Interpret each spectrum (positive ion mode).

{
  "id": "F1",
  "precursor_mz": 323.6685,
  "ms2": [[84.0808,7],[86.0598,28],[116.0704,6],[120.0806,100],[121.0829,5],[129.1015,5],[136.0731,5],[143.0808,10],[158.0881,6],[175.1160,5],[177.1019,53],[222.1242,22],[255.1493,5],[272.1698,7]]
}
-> By mass alone: 116.0704 C5H10NO2+, 86.0598 C4H8NO+, 84.0808 C5H10N+. It comes off at 1.2 min.

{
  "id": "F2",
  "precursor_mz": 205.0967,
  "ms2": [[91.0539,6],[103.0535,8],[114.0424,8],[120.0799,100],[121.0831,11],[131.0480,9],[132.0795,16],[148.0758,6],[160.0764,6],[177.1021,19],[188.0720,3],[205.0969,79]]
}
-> [M+H]+ of C11H12N2O2; a weak lead is O=C1CNC(=O)C(Cc2ccccc2)N1 or something close to it. Class: Carboxylic acids and derivatives. It comes off at 1.3 min.
Annotated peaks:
205.0969 = C11H13N2O2+ (precursor)
177.1021 = C10H13N2O+ (loss of CO)
148.0758 = C9H10NO+ (loss of C2H3NO)
132.0795 = C9H10N+ (loss of C2H3NO2)
131.0480 = C9H7O+ (loss of C2H6N2O)
103.0535 = C8H7+
91.0539 = C7H7+
Candidates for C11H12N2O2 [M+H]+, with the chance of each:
O=C1CNC(=O)C(Cc2ccccc2)N1, p=0.57
something else, p=0.43

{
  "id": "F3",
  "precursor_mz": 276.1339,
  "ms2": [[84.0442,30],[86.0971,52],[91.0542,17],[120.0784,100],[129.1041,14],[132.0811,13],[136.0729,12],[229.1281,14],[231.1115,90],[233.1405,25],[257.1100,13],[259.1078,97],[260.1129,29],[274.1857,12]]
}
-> C14H18N3O3+; most likely C14H17N3O3 as [M+H]+. No structure assigned. A better scan would help confirm this. It comes off at 1.2 min.
Annotated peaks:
259.1078 = C14H15N2O3+ (loss of NH3)
231.1115 = C13H15N2O2+ (loss of CH3NO)
132.0811 = C9H10N+
91.0542 = C7H7+
86.0971 = C5H12N+
84.0442 = C4H6NO+

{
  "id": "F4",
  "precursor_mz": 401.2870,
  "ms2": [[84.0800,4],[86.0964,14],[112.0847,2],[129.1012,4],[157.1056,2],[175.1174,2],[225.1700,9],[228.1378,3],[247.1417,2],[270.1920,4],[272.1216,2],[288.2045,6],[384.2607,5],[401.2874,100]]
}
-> Ion formula probably C18H37N6O4+. It comes off at 1.2 min.
Annotated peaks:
401.2874 = C18H37N6O4+ (precursor)
384.2607 = C18H34N5O4+ (loss of NH3)
270.1920 = C12H24N5O2+
228.1378 = C15H18NO+
225.1700 = C11H21N4O+
175.1174 = C6H15N4O2+
129.1012 = C6H13N2O+
86.0964 = C5H12N+
84.0800 = C5H10N+
Candidates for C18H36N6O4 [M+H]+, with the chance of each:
Ile-Arg-Ile, CCC(C)C(N)C(=O)NC(CCCN=C(N)N)C(=O)NC(C(=O)O)C(C)CC, p=0.21
Leu-Arg-Ile, CCC(C)C(NC(=O)C(CCCN=C(N)N)NC(=O)C(N)CC(C)C)C(=O)O, p=0.08
Ile-Arg-Leu, CCC(C)C(N)C(=O)NC(CCCN=C(N)N)C(=O)NC(CC(C)C)C(=O)O, p=0.07
Leu-Arg-Leu, CC(C)CC(N)C(=O)NC(CCCN=C(N)N)C(=O)NC(CC(C)C)C(=O)O, p=0.05
something else, p=0.59

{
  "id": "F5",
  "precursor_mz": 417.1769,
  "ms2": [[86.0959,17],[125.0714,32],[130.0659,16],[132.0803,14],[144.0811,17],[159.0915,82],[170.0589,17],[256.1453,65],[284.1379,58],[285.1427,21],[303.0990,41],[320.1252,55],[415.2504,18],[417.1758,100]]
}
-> [M+H]+ of C20H24N4O6; probably O=C(O)CC(NC(=O)C(Cc1c[nH]c2ccccc12)NC(=O)C1CCCN1)C(=O)O or a near isomer. It comes off at 1.4 min.
Annotated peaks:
417.1758 = C20H25N4O6+ (precursor)
303.0990 = C18H13N3O2+•
284.1379 = C16H18N3O2+
256.1453 = C17H20O2+•
170.0589 = C11H8NO+
159.0915 = C10H11N2+
144.0811 = C10H10N+
132.0803 = C9H10N+
125.0714 = C6H9N2O+
86.0959 = C5H12N+
Candidates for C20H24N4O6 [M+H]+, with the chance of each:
O=C(O)CC(NC(=O)C(Cc1c[nH]c2ccccc12)NC(=O)C1CCCN1)C(=O)O, p=0.75
something else, p=0.25

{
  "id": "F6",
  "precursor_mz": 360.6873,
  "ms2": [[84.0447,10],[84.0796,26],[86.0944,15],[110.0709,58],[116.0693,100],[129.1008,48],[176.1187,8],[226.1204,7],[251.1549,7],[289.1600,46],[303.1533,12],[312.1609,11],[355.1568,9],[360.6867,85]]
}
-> By mass alone: 110.0709 C5H8N3+, 84.0447 C4H6NO+. Often a marker: 110.0709 (histidine immonium); isomers are possible. It comes off at 1.2 min.

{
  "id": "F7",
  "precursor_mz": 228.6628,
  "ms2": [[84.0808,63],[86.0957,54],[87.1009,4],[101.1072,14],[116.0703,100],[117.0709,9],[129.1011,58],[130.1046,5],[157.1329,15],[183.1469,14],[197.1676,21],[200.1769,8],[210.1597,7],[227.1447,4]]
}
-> No annotation. It comes off at 1.3 min.

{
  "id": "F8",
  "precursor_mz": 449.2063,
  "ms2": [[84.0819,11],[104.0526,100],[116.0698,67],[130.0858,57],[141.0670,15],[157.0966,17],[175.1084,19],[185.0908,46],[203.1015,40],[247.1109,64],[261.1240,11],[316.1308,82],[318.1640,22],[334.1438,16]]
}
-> [M+H]+ of C18H32N4O7S; probably CSCCC(NC(=O)C(NC(=O)C(N)C(C)O)C(C)O)C(=O)N1CCCC1C(=O)O or a near isomer. Class: Carboxylic acids and derivatives. It comes off at 1.4 min.
Annotated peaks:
318.1640 = C13H24N3O6+
316.1308 = C13H22N3O4S+
247.1109 = C10H19N2O3S+
203.1015 = C8H15N2O4+
185.0908 = C8H13N2O3+
157.0966 = C7H13N2O2+
130.0858 = C6H12NO2+
116.0698 = C5H10NO2+
104.0526 = C4H10NS+
Candidates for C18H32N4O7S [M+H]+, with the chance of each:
CSCCC(NC(=O)C(NC(=O)C(N)C(C)O)C(C)O)C(=O)N1CCCC1C(=O)O, p=0.76
something else, p=0.24

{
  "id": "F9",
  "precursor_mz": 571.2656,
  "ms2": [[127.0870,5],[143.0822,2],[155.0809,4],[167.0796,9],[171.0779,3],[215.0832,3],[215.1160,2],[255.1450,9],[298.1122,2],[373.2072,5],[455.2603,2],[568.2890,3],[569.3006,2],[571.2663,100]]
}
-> By mass alone: 155.0809 C7H11N2O2+. It comes off at 1.2 min.

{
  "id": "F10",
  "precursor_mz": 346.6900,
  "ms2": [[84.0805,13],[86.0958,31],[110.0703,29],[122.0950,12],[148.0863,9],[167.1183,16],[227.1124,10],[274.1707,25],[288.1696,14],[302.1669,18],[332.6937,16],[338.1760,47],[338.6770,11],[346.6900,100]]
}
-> By mass alone: 110.0703 C5H8N3+, 86.0958 C5H12N+, 84.0805 C5H10N+. Often a marker: 110.0703 (histidine immonium), 86.0958 (leucine or isoleucine immonium), 84.0805 (lysine or pipecolate immonium); isomers are possible. It comes off at 1.3 min.

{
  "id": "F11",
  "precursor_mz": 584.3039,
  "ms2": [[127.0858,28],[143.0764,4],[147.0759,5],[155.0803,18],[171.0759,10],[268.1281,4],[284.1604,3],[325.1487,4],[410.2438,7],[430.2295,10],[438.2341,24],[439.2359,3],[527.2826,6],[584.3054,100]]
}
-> C25H42N7O9+; most likely C25H41N7O9 as [M+H]+. No structure assigned. It comes off at 1.2 min.
Annotated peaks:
438.2341 = C20H32N5O6+
268.1281 = C12H18N3O4+
171.0759 = C7H11N2O3+
155.0803 = C7H11N2O2+
147.0759 = C5H11N2O3+
127.0858 = C6H11N2O+

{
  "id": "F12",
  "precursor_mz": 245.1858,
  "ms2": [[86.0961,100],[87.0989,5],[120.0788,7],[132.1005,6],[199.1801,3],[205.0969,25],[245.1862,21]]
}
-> C12H25N2O3+; most likely C12H24N2O3 as [M+H]+. No structure assigned. Class: Carboxylic acids and derivatives. A better scan would help confirm this. It comes off at 1.3 min.
Annotated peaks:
245.1862 = C12H25N2O3+ (precursor)
132.1005 = C6H14NO2+
86.0961 = C5H12N+
Candidates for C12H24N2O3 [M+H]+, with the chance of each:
Leucylleucine, CC(C)CC(N)C(=O)NC(CC(C)C)C(=O)O, p=0.09
H-Leu-Ile-OH, CCC(C)C(NC(=O)C(N)CC(C)C)C(=O)O, p=0.03
something else, p=0.88

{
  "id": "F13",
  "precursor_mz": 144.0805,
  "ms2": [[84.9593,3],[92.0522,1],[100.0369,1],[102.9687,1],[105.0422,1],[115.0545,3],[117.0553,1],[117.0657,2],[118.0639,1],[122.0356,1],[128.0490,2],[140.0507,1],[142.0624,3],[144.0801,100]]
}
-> Composition C10H10N+; not identified further. It comes off at 1.3 min.

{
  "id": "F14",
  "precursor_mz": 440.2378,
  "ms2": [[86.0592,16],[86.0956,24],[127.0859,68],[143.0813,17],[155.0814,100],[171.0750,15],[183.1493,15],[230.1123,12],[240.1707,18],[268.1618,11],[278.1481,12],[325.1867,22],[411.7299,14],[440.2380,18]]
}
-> Ion formula probably C25H34N3O2S+. A better scan would help confirm this. It comes off at 1.2 min.
Annotated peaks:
440.2380 = C25H34N3O2S+ (precursor)
240.1707 = C12H22N3O2+
230.1123 = C15H18S+•
183.1493 = C10H19N2O+
155.0814 = C7H11N2O2+
143.0813 = C6H11N2O2+
127.0859 = C6H11N2O+
86.0956 = C5H12N+
86.0592 = C4H8NO+

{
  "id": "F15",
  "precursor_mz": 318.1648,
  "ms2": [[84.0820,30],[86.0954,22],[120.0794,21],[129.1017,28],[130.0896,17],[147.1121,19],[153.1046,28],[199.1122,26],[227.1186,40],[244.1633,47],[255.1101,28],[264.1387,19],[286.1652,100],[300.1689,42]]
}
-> Ion formula probably C13H24N3O6+. A better scan would help confirm this. It comes off at 1.4 min.

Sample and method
Study organism: Homo sapiens
Acquired on: maXis
Strain: Propionibacterium propionicum F0230
Method: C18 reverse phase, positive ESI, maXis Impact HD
Material: culture supernatant
Extract: SPE, 100% methanol elution
Medium: brain heart infusion broth
Setting: anaerobic
Dataset: HMP cultures full set
Tags: bacteria, cultures, gut
Accession: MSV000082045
